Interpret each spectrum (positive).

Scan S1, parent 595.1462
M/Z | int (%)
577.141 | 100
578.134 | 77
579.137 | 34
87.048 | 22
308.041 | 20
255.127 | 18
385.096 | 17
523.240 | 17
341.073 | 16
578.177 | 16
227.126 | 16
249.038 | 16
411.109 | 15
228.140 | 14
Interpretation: Best ion formula, uncertain: C30H27O13+. This scan alone may not settle the call. Some main peaks are unassigned, so the spectrum may be mixed. RT 6.1 min.

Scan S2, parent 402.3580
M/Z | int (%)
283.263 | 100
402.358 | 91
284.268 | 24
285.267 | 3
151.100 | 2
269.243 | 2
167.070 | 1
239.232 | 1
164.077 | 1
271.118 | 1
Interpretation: Likely 2-hexadecanoyloxyethyl-bis(2-hydroxyethyl)-methylazanium, CCCCCCCCCCCCCCCC(=O)OCC[N+](C)(CCO)CCO or a close isomer (C23H48NO4, [M]+). RT 6.0 min.
Peaks:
283.263 C18H35O2+
402.358 precursor
Structure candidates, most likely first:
2-hexadecanoyloxyethyl-bis(2-hydroxyethyl)-methylazanium, CCCCCCCCCCCCCCCC(=O)OCC[N+](C)(CCO)CCO as [M]+ 0.70
2-[2-[2-(methylamino)ethoxy]ethoxy]ethyl hexadecanoate, CCCCCCCCCCCCCCCC(=O)OCCOCCOCCNC as [M+H]+ 0.03
other 0.27

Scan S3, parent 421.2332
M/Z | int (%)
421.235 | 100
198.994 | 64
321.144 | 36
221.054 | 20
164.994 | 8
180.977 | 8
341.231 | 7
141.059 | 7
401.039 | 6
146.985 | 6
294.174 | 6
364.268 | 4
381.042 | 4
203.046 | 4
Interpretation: Composition C18H39NaO7P+; not identified further. RT 6.1 min.

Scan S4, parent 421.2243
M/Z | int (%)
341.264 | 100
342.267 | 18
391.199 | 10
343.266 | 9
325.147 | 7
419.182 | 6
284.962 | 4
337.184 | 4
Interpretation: Likely 2-[2-(2-dodecoxyethoxy)ethoxy]ethyl hydrogen sulfate, CCCCCCCCCCCCOCCOCCOCCOS(=O)(=O)O or a close isomer (C18H38O7S, [M+Na]+). RT 6.0 min.
Peaks:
341.264 C18H38NaO4+ (loss of SO3)
Structure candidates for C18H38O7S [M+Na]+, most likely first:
2-[2-(2-dodecoxyethoxy)ethoxy]ethyl hydrogen sulfate, CCCCCCCCCCCCOCCOCCOCCOS(=O)(=O)O 0.71
other 0.29

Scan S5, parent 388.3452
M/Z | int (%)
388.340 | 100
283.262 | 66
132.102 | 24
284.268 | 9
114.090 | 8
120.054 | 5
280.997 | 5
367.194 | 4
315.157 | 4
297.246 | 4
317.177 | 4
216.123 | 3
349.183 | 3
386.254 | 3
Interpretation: Best ion formula, uncertain: C22H46NO4+. This scan alone may not settle the call. RT 6.0 min.
Peaks:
132.102 C6H14NO2+
283.262 C18H35O2+
388.340 precursor

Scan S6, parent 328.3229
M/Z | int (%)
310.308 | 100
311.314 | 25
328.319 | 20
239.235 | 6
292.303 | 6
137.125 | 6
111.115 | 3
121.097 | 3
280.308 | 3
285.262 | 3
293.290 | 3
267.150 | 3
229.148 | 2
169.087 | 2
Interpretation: Composition C20H42NO2+; not identified further. This scan alone may not settle the call. RT 6.0 min.
Peaks:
239.235 C16H31O+ (loss of C4H11NO)
310.308 C20H40NO+ (loss of H2O)
328.319 precursor

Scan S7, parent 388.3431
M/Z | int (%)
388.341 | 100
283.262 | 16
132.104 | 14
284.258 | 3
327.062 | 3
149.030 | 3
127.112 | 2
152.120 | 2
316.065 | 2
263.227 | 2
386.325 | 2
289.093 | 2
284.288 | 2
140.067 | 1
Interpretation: Best ion formula, uncertain: C22H46NO4+. This scan alone may not settle the call. RT 5.9 min.

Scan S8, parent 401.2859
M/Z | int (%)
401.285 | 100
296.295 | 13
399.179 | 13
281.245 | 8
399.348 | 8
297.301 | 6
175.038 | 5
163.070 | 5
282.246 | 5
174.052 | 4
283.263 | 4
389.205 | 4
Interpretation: Best ion formula, uncertain: C20H42NaO6+. This ion alone may not settle the call. RT 5.9 min.

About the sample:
Organism: Homo sapiens
Instrument: maXis
Preparation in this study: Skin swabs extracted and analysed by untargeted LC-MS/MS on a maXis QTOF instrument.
Material: skin swab
Clinical group: healthy
Data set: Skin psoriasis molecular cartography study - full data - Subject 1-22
